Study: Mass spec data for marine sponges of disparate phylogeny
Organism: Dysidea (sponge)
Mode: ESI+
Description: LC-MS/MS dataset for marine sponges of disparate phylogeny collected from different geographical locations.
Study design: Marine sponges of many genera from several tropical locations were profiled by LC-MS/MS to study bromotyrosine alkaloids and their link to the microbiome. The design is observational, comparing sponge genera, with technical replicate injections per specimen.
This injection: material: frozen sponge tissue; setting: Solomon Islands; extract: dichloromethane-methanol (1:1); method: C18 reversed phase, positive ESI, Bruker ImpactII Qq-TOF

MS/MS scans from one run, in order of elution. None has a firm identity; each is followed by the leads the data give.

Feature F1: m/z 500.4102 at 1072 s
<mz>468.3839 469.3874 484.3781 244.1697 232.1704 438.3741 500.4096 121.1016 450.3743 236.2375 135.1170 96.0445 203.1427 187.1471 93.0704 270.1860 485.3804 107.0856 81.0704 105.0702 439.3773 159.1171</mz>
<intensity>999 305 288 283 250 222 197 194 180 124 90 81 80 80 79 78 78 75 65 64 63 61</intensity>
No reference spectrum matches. Formula: undetermined. Mass differences fit CH4O to 468.3839. By mass alone: 159.1171 C12H15+, 107.0856 C8H11+, 105.0702 C8H9+, 96.0445 C5H6NO+, 93.0704 C7H9+, 81.0704 C6H9+.

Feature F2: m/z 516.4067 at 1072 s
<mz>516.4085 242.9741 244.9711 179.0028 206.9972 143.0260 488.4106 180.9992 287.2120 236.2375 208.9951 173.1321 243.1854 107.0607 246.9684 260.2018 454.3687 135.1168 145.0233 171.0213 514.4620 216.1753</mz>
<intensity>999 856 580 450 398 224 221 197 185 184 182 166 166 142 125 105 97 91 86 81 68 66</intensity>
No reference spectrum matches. Formula: undetermined. Mass differences fit CO to 488.4106. By mass alone: 173.1321 C13H17+, 107.0607 C6H7N2+.

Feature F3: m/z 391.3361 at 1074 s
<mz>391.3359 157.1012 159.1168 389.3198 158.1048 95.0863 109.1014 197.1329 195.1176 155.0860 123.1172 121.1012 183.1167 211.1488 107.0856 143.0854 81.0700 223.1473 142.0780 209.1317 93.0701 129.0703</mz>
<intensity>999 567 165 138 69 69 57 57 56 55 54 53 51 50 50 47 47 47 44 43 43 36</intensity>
Tentative composition C29H43+. A better scan would help confirm this. Estimated probability 0.73.
Annotated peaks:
- m/z 81.0700 C6H9+
- m/z 93.0701 C7H9+
- m/z 95.0863 C7H11+
- m/z 107.0856 C8H11+
- m/z 109.1014 C8H13+
- m/z 123.1172 C9H15+
- m/z 129.0703 C10H9+
- m/z 143.0854 C11H11+
- m/z 155.0860 C12H11+
- m/z 157.1012 C12H13+
- m/z 159.1168 C12H15+
- m/z 183.1167 C14H15+
- m/z 197.1329 C15H17+
- m/z 209.1317 C16H17+
- m/z 211.1488 C16H19+
- m/z 223.1473 C17H19+
- m/z 391.3359 precursor

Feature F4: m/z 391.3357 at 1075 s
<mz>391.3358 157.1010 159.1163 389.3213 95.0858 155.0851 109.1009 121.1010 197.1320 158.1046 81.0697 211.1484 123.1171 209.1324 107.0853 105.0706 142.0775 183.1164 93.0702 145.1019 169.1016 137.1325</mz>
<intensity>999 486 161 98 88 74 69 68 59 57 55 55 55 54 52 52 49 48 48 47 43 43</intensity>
Tentative composition C29H43+. A better scan would help confirm this. Estimated probability 0.75.
Annotated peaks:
- m/z 81.0697 C6H9+
- m/z 93.0702 C7H9+
- m/z 95.0858 C7H11+
- m/z 105.0706 C8H9+
- m/z 107.0853 C8H11+
- m/z 109.1009 C8H13+
- m/z 123.1171 C9H15+
- m/z 137.1325 C10H17+
- m/z 142.0775 C11H10+•
- m/z 155.0851 C12H11+
- m/z 157.1010 C12H13+
- m/z 159.1163 C12H15+
- m/z 169.1016 C13H13+
- m/z 183.1164 C14H15+
- m/z 197.1320 C15H17+
- m/z 209.1324 C16H17+
- m/z 211.1484 C16H19+
- m/z 391.3358 precursor

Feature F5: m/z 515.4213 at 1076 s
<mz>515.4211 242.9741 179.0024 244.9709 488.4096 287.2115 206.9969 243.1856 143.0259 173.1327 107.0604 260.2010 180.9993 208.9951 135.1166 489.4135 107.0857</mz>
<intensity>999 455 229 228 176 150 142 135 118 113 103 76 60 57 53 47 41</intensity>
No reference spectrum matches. Formula: undetermined. Mass differences fit HCN to 488.4096. By mass alone: 173.1327 C13H17+, 107.0857 C8H11+, 107.0604 C6H7N2+.

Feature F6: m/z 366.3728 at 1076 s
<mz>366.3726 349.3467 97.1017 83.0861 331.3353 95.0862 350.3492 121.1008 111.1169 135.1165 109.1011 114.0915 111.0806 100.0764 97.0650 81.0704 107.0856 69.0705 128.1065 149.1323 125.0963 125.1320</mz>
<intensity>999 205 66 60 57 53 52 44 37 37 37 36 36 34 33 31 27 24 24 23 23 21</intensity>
Tentatively the lipid FA 24:1 amide (C24H47NO, [M+H]+). Estimated probability 0.56.
Annotated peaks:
- m/z 69.0705 C5H9+
- m/z 81.0704 C6H9+
- m/z 83.0861 C6H11+
- m/z 95.0862 C7H11+
- m/z 97.0650 C6H9O+
- m/z 97.1017 C7H13+
- m/z 100.0764 C5H10NO+
- m/z 107.0856 C8H11+
- m/z 109.1011 C8H13+
- m/z 111.0806 C7H11O+
- m/z 111.1169 C8H15+
- m/z 114.0915 C6H12NO+
- m/z 125.0963 C8H13O+
- m/z 125.1320 C9H17+
- m/z 128.1065 C7H14NO+
- m/z 149.1323 C11H17+
- m/z 331.3353 C24H43+ (H2O + NH3 lost)
- m/z 349.3467 C24H45O+ (NH3 lost)
- m/z 366.3726 precursor

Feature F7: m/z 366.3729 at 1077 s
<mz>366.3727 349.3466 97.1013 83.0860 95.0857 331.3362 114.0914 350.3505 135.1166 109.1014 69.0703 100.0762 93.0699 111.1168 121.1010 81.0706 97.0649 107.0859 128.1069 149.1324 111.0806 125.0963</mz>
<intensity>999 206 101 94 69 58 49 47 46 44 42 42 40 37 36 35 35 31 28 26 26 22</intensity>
Likely formula C24H47NO ([M+H]+, ion C24H48NO+). Likely class: Fatty Acyls. Estimated probability 0.94.
Annotated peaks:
- m/z 69.0703 C5H9+
- m/z 81.0706 C6H9+
- m/z 83.0860 C6H11+
- m/z 93.0699 C7H9+
- m/z 95.0857 C7H11+
- m/z 97.0649 C6H9O+
- m/z 97.1013 C7H13+
- m/z 100.0762 C5H10NO+
- m/z 107.0859 C8H11+
- m/z 109.1014 C8H13+
- m/z 111.0806 C7H11O+
- m/z 111.1168 C8H15+
- m/z 114.0914 C6H12NO+
- m/z 125.0963 C8H13O+
- m/z 128.1069 C7H14NO+
- m/z 149.1324 C11H17+
- m/z 331.3362 C24H43+ (H2O + NH3 lost)
- m/z 349.3466 C24H45O+ (NH3 lost)
- m/z 366.3727 precursor

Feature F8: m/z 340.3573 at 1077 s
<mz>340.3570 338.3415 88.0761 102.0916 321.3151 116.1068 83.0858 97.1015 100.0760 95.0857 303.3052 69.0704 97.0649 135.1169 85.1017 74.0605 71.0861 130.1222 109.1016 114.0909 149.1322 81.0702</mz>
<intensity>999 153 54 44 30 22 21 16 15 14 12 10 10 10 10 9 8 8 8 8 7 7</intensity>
Likely formula C22H45NO ([M+H]+, ion C22H46NO+).
